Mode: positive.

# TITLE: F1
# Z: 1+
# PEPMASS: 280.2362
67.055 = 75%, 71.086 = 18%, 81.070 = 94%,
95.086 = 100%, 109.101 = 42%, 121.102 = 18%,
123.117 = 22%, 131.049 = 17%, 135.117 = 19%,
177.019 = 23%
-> Unknown. tR 369 s.

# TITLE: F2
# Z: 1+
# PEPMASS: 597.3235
83.086 = 18% [C6H11+], 97.102 = 21% [C7H13+], 125.096 = 19% [C8H13O+],
183.099 = 23% [C8H16NaO3+], 189.112 = 26% [C9H17O4+], 211.094 = 34% [C9H16NaO4+],
227.128 = 29% [C12H19O4+], 409.217 = 39%, 437.213 = 16%,
597.325 = 100% [C29H50NaO11+ (precursor)]
-> Tentative composition C29H50NaO11+. tR 330 s.

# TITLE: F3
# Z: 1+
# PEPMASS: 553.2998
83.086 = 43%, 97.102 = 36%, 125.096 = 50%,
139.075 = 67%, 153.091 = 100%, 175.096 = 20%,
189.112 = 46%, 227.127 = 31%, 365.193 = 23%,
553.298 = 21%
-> Low-mass fragments fit 125.096 C8H13O+, 97.102 C7H13+, 83.086 C6H11+. Formula candidates: C28H42N4NaO6+, score 0.09. tR 324 s.

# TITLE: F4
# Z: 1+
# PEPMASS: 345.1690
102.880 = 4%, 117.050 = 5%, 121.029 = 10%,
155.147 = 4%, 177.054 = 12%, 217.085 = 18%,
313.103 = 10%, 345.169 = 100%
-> Tentative composition C20H25O5+. tR 333 s.

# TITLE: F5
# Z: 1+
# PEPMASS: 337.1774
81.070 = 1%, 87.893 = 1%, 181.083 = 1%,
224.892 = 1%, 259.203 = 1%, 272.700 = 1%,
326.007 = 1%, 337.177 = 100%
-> Tentative composition C20H26NaO3+. A better scan would help confirm this. tR 361 s.

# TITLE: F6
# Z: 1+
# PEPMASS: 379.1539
165.018 = 9% [C8H5O4+], 183.029 = 12% [C8H7O5+], 189.018 = 88%,
207.029 = 37% [C10H7O5+], 259.096 = 100% [C15H15O4+], 260.099 = 11%,
277.107 = 38% [C15H17O5+], 309.077 = 15% [C18H13O5+ loss of C5H10], 337.177 = 25%,
379.153 = 43% [C23H23O5+ (precursor)]
-> Tentative composition C23H23O5+. tR 366 s.

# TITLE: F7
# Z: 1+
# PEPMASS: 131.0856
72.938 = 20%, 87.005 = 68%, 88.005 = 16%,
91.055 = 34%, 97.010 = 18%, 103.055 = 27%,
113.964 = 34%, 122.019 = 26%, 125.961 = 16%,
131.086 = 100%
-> Tentative composition C10H11+. Some main peaks are unassigned, so the spectrum may be mixed. tR 347 s.

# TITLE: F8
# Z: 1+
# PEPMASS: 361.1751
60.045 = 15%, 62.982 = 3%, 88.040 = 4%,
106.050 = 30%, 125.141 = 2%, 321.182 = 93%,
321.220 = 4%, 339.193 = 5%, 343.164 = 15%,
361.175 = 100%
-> Neutral losses: H2O to 343.164. Formula candidates: C19H25N2O5+, score 0.65. Top candidate: [M+H]+ of C19H24N2O5. Assuming C19H25N2O5+: fragment formulas: 106.050 C3H8NO3+, 88.040 C3H6NO2+, 60.045 C2H6NO+. tR 354 s.

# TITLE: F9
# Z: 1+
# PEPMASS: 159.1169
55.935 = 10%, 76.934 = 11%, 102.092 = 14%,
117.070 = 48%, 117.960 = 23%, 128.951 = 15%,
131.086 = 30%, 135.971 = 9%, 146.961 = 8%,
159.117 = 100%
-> Tentative composition C12H15+. tR 349 s.

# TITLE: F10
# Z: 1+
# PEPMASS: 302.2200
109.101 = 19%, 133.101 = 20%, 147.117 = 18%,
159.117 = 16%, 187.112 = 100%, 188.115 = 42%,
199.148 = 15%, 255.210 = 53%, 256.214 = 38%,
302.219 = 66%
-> Neutral losses: CH2O2 to 256.214. Low-mass fragments fit 147.117 C11H15+, 133.101 C10H13+, 109.101 C8H13+. tR 369 s.

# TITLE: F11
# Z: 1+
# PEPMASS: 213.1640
79.055 = 8% [C6H7+], 81.071 = 9% [C6H9+], 83.086 = 11% [C6H11+],
111.081 = 9%, 131.086 = 10% [C10H11+ loss of C6H10], 143.085 = 15% [C11H11+ loss of C5H10],
149.939 = 8%, 157.102 = 34% [C12H13+ loss of C4H8], 171.117 = 17% [C13H15+ loss of C3H6],
213.163 = 100% [C16H21+ (precursor)]
-> Tentative composition C16H21+. tR 357 s.

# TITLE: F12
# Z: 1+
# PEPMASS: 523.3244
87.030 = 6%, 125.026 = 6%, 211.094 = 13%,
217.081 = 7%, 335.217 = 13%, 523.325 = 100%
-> Tentative composition C27H48NaO8+. A better scan would help confirm this. tR 326 s.

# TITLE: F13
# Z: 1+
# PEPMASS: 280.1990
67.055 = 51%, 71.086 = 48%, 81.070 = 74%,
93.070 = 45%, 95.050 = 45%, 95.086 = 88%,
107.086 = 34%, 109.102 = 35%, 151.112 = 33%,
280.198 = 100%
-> Low-mass fragments fit 109.102 C8H13+, 95.086 C7H11+, 81.070 C6H9+. tR 348 s.

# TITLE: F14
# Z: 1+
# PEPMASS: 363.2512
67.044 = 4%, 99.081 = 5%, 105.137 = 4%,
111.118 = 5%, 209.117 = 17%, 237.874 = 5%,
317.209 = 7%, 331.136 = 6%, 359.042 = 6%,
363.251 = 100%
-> Neutral losses: C2H6O to 317.209. Low-mass fragments fit 99.081 C6H11O+. tR 357 s.

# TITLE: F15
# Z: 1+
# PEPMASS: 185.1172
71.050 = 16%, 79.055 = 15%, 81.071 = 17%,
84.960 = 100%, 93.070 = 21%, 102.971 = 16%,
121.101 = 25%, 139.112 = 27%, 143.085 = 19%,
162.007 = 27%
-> Ion formula C10H17O3+; adduct and structure open. A better scan would help confirm this. tR 327 s.

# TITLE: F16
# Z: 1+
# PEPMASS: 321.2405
95.086 = 6% [C7H11+], 99.081 = 7% [C6H11O+], 107.086 = 5% [C8H11+],
119.086 = 6% [C9H11+], 125.096 = 4% [C8H13O+], 127.075 = 11% [C7H11O2+],
233.106 = 12%, 234.108 = 5%, 251.117 = 9%,
321.240 = 100% [C18H34NaO3+ (precursor)]
-> Tentative composition C18H34NaO3+. This ion alone may not settle the call. tR 323 s.

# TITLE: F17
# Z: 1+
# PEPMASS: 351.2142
67.055 = 23% [C5H7+], 79.055 = 19% [C6H7+], 81.070 = 24% [C6H9+],
93.070 = 29% [C7H9+], 95.086 = 21% [C7H11+], 107.086 = 24% [C8H11+],
109.101 = 24% [C8H13+], 151.112 = 26% [C10H15O+], 277.215 = 36%,
351.214 = 100% [C18H32NaO5+ (precursor)]
-> C18H32NaO5+; most likely C18H32O5 as [M+Na]+. No structure assigned. This ion alone may not settle the call. tR 365 s.

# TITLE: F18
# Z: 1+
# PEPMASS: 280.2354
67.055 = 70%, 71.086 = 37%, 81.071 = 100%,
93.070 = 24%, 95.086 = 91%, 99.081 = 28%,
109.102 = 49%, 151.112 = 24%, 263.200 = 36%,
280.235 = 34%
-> Ion formula C18H31O2+; adduct and structure open. Likely class: Fatty Acyls. The selected precursor is its M+1 isotope peak. tR 338 s.

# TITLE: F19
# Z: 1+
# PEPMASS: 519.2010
133.065 = 21% [C9H9O+], 137.060 = 44% [C8H9O2+], 145.028 = 35% [C9H5O2+],
165.090 = 21% [C10H13O2+], 177.055 = 100% [C10H9O3+], 263.070 = 33% [C17H11O3+],
277.085 = 23% [C18H13O3+], 295.096 = 32% [C18H15O4+], 309.112 = 20% [C19H17O4+],
337.107 = 16% [C20H17O5+]
-> Tentative composition C30H31O8+. tR 334 s.

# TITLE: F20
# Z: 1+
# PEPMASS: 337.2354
56.966 = 2%, 81.070 = 4% [C6H9+], 93.070 = 2% [C7H9+],
109.101 = 3% [C8H13+], 133.101 = 2% [C10H13+], 165.092 = 3% [C10H13O2+],
177.103 = 2%, 209.114 = 4% [C10H18NaO3+], 283.191 = 3%,
337.235 = 100% [C18H34NaO4+ (precursor)]
-> Tentative composition C18H34NaO4+. A better scan would help confirm this. tR 353 s.

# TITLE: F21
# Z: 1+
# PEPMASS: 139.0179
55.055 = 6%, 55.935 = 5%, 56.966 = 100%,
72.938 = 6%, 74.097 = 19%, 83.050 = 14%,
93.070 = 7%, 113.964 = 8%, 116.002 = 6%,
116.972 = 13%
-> Likely inorganic or metal-containing ion. tR 338 s.

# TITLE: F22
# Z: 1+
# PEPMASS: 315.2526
69.071 = 32% [C5H9+], 81.071 = 44% [C6H9+], 95.086 = 81% [C7H11+],
109.102 = 59% [C8H13+], 119.086 = 29% [C9H11+], 147.080 = 100% [C10H11O+],
163.111 = 31% [C11H15O+], 187.112 = 87%, 233.116 = 26%,
269.189 = 79%
-> Tentative composition C18H35O4+. tR 333 s.

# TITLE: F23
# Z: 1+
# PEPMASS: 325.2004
67.055 = 34% [C5H7+], 93.070 = 19% [C7H9+], 95.086 = 88% [C7H11+],
107.086 = 15% [C8H11+], 109.102 = 100% [C8H13+], 119.086 = 16% [C9H11+],
125.096 = 24% [C8H13O+], 137.096 = 24% [C9H13O+], 155.107 = 48% [C9H15O2+],
189.112 = 19% [C9H17O4+]
-> Tentative composition C18H29O5+. This ion alone may not settle the call. tR 344 s.

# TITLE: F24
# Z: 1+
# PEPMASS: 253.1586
95.086 = 10% [C7H11+], 141.070 = 42% [C11H9+], 155.086 = 17% [C12H11+ loss of C6H10O],
182.108 = 10%, 183.117 = 49% [C14H15+ loss of C4H6O], 197.133 = 30% [C15H17+ loss of C3H4O],
211.112 = 14% [C15H15O+ loss of C3H6], 211.148 = 10% [C16H19+ loss of C2H2O], 225.164 = 100% [C17H21+ loss of CO],
253.159 = 89% [C18H21O+ (precursor)]
-> Tentative composition C18H21O+. tR 364 s.

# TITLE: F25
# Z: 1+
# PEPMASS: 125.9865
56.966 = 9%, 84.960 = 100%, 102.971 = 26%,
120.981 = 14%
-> Probably not a sample metabolite as such: calcium adduct ion, CaC3H4NO2+. tR 345 s.

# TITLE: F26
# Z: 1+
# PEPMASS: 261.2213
71.086 = 14% [C5H11+], 81.071 = 25% [C6H9+], 93.070 = 20% [C7H9+],
107.086 = 15% [C8H11+], 133.101 = 22% [C10H13+], 145.101 = 18% [C11H13+],
147.117 = 36% [C11H15+], 161.132 = 17% [C12H17+], 243.211 = 44% [C18H27+ loss of H2O],
261.221 = 100% [C18H29O+ (precursor)]
-> A weak lead: FA 18:3, C18H30O2, [M+H-H2O]+. tR 333 s.

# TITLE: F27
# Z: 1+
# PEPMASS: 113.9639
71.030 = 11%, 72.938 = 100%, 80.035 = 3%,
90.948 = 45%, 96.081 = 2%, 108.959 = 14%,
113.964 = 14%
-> Probably not a sample metabolite as such: iron adduct ion, FeC2H4NO+. tR 354 s.

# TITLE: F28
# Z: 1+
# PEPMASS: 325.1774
57.071 = 6% [C4H9+], 81.071 = 6% [C6H9+], 95.086 = 9% [C7H11+],
109.102 = 7% [C8H13+], 123.081 = 11% [C8H11O+], 154.852 = 7%,
325.176 = 100% [C19H26NaO3+ (precursor)]
-> Tentatively formestane, CC12CCC3C(CCC4=C(O)C(=O)CCC43C)C1CCC2=O or a related isomer (C19H26O3, [M+Na]+). tR 339 s.
Chance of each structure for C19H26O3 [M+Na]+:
formestane, CC12CCC3C(CCC4=C(O)C(=O)CCC43C)C1CCC2=O: 49%
CC(C)(C)c1cc(C=C2CCOC2=O)cc(C(C)(C)C)c1O: 5%
not listed: 46%

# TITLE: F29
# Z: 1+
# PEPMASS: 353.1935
67.055 = 8% [C5H7+], 71.086 = 8% [C5H11+], 81.071 = 8% [C6H9+],
95.086 = 7% [C7H11+], 107.086 = 9% [C8H11+], 211.094 = 45% [C9H16NaO4+],
239.142 = 10%, 261.215 = 7%, 271.206 = 20%,
353.193 = 100% [C17H30NaO6+ (precursor)]
-> Tentative composition C17H30NaO6+. tR 323 s.

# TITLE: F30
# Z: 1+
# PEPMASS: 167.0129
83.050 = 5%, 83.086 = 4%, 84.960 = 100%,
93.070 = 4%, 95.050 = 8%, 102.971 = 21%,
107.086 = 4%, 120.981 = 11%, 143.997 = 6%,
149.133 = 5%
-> Likely inorganic or metal-containing ion. tR 343 s.

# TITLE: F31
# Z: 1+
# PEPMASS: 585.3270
55.055 = 19% [C4H7+], 67.055 = 15% [C5H7+], 83.086 = 20% [C6H11+],
97.102 = 83% [C7H13+], 107.086 = 25% [C8H11+], 125.096 = 100% [C8H13O+],
153.091 = 30% [C9H13O2+], 189.112 = 74% [C9H17O4+], 227.127 = 34% [C12H19O4+],
397.222 = 35% [C21H33O7+]
-> Tentative composition C30H49O11+. tR 336 s.

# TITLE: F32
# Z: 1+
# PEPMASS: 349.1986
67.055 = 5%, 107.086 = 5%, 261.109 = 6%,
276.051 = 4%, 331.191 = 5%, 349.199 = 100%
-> Tentative composition C18H30NaO5+. A better scan would help confirm this. tR 334 s.

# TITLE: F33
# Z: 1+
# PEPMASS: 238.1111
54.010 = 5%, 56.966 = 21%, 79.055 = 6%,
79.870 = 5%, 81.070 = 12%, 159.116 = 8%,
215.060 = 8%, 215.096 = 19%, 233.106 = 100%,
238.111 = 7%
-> Probably not a sample metabolite as such: calcium adduct ion, CaC11H20NO2+. tR 326 s.

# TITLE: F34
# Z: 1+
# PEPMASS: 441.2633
109.102 = 16% [C8H13+], 111.044 = 23% [C6H7O2+], 123.117 = 46% [C9H15+],
133.101 = 17% [C10H13+], 135.117 = 18% [C10H15+], 139.039 = 100% [C7H7O3+],
149.133 = 18% [C11H17+], 173.133 = 21% [C13H17+], 257.227 = 23% [C19H29+],
303.231 = 46% [C20H31O2+]
-> C27H37O5+; most likely C27H36O5 as [M+H]+. No structure assigned. tR 362 s.

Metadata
Mass spectrometer: Q Exactive
Sample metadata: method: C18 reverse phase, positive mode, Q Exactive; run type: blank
Project: ONR Primary - Stool and Plasma
Tags: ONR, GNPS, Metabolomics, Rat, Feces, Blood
